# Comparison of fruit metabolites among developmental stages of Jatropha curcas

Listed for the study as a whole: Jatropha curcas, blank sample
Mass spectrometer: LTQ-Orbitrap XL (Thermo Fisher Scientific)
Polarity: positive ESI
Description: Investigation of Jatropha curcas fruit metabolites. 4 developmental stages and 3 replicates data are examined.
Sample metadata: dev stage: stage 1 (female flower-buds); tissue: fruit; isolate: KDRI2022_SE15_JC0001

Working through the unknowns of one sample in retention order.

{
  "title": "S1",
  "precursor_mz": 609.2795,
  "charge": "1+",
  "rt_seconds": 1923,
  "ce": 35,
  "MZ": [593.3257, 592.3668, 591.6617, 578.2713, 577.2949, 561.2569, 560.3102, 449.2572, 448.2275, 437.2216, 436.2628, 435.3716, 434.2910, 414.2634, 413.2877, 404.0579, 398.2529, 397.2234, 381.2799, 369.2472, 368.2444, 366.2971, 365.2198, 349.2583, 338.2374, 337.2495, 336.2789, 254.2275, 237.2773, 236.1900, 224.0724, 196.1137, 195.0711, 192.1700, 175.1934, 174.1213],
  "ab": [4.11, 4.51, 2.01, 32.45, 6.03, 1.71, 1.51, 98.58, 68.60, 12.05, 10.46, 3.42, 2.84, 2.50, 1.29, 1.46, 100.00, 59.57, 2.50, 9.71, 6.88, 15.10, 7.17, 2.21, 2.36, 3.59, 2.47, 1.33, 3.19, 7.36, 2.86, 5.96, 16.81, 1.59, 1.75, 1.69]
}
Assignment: Best ion formula, uncertain: C33H41N2O9+. This scan alone may not settle the call. Confidence 0.88.
Fragment ions: 196.1137: C14H14N+ | 368.2444: C20H34NO5+ | 397.2234: C21H33O7+ | 436.2628: C31H34NO+ (loss of C2H7NO8) | 448.2275: C31H30NO2+ (loss of C2H11NO7)

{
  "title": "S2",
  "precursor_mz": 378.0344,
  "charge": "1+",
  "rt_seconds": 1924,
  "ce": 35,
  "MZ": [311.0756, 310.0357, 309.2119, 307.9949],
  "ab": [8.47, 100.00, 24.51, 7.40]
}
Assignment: Likely inorganic or metal-containing ion. This scan alone may not settle the call. Confidence 0.78.

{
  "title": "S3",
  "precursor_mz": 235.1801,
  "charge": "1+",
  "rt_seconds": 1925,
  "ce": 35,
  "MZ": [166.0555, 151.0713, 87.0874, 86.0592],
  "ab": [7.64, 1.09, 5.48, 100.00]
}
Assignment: Best ion formula, uncertain: C14H23N2O+. Confidence 0.57.
Fragment ions: 86.0592: C4H8NO+ (loss of C10H15N)
